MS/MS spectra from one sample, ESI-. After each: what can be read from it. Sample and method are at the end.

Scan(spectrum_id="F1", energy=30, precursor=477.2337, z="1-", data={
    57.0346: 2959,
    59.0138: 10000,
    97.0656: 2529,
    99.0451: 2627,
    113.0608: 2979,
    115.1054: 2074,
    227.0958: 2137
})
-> Best ion formula, uncertain: C22H37O11-. The spectrum may be mixed. RT 9.2 min.

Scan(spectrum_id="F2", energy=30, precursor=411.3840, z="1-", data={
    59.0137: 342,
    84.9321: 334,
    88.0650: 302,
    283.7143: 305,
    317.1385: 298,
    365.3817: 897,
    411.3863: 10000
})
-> Composition C26H51O3-; not identified further. A better scan would help confirm this. RT 9.2 min.

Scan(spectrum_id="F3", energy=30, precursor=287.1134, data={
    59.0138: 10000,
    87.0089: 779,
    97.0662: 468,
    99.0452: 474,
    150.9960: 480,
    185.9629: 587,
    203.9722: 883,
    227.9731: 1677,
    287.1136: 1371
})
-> Best ion formula, uncertain: C13H19O7-. The spectrum may be mixed. RT 9.2 min.

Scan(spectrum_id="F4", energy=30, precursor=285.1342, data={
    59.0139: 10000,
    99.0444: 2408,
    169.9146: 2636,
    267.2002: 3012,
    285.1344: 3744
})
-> Best ion formula, uncertain: C14H21O6-. The spectrum may be mixed. RT 9.2 min.

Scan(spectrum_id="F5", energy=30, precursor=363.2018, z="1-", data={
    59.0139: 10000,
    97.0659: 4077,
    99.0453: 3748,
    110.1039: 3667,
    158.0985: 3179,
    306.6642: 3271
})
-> Composition C17H31O8-; not identified further. A better scan would help confirm this. RT 9.2 min.

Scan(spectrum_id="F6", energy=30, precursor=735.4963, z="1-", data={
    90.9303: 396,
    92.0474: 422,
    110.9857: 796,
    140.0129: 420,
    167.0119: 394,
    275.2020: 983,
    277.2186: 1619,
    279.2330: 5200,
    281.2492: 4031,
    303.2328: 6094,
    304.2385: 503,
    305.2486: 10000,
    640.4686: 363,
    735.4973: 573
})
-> [M-H]- of C42H73O8P; a weak lead is CCC=CCC=CCC=CCCCCCCCCCC(=O)OC(COC(=O)CCCCCCCC=CCC=CCCCCC)COP(=O)(O)OC or something close to it. RT 9.2 min.
Candidates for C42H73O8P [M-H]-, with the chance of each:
- 52% CCC=CCC=CCC=CCCCCCCCCCC(=O)OC(COC(=O)CCCCCCCC=CCC=CCCCCC)COP(=O)(O)OC
- 20% CCC=CCC=CCC=CCCCCCCCC(=O)OC(COC(=O)CCCCCCCCCC=CCC=CCCCCC)COP(=O)(O)OC
- 3% CCCC=CCC=CCCCCCCCC(=O)OCC(COP(=O)(O)OC)OC(=O)CCCCCCCCC=CCC=CCC=CCCCCC
- 25% not listed

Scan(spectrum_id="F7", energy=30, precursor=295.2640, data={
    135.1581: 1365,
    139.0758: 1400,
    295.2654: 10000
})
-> Best ion formula, uncertain: C19H35O2-. A better scan would help confirm this. The spectrum may be mixed. RT 9.2 min.

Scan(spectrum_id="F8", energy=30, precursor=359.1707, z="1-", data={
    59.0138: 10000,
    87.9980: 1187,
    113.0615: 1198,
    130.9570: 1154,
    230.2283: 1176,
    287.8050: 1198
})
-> Best ion formula, uncertain: C17H27O8-. RT 9.2 min.

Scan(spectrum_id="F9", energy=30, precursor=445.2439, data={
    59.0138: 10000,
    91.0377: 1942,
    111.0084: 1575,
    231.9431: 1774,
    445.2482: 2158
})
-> Best ion formula, uncertain: C22H37O9-. A better scan would help confirm this. The spectrum may be mixed. RT 9.2 min.

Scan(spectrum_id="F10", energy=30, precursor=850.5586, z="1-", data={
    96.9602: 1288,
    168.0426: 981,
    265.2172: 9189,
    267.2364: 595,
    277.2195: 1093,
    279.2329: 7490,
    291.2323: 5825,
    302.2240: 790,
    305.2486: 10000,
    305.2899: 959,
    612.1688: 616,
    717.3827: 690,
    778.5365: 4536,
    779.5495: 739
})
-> C47H81NO10P-; most likely C46H80NO8P as [M+HCOO]-. No structure assigned. RT 9.2 min.

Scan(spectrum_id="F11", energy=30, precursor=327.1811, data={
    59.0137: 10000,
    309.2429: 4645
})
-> Best ion formula, uncertain: C17H27O6-. The spectrum may be mixed. RT 9.1 min.

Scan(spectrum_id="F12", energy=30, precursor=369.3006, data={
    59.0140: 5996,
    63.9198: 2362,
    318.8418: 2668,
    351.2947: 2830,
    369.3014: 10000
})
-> Composition C22H41O4-; not identified further. The spectrum may be mixed. RT 9.2 min.

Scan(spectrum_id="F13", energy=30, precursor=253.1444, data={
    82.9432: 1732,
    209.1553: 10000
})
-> Neutral losses: CO2 to 209.1553. C14H21O4-; most likely C14H22O4 as [M-H]-. No structure assigned. A better scan would help confirm this. The spectrum may be mixed. RT 9.2 min.
Candidates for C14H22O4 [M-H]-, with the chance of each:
- 23% C=C1C(=O)OC(CCCCCCCC)C1C(=O)O
- 3% 4-methyl-2-octyl-5-oxo-2H-furan-3-carboxylic acid, CCCCCCCCC1OC(=O)C(C)=C1C(=O)O
- 74% not listed

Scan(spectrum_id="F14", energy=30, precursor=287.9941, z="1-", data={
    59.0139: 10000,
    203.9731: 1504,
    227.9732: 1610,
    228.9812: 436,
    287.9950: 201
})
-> Neutral losses: C2H4O2 to 227.9732. Candidate ion formulas, none certain: C8H8N3O5P2-, score 0.73; C6H11NO8PS-, score 0.21. Top candidate: [M-H]- of C8H9N3O5P2. RT 9.2 min.

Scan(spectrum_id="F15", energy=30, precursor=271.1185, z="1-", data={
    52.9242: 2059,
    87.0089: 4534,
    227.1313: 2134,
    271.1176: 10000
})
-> Best ion formula, uncertain: C13H19O6-. RT 9.2 min.

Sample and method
Organism: Caenorhabditis elegans
MS platform: Thermo Orbitrap ID-X Tribrid
Sample metadata: material: whole worms (day 1 adults); method: negative mode lipidomics, C18; genotype: osm-8(dr170) ptr-23(dr180) double mutant; medium: NGM plates with OP50, 51 mM NaCl; time: day 1 adult; sample source: C.Elegans tissue
Data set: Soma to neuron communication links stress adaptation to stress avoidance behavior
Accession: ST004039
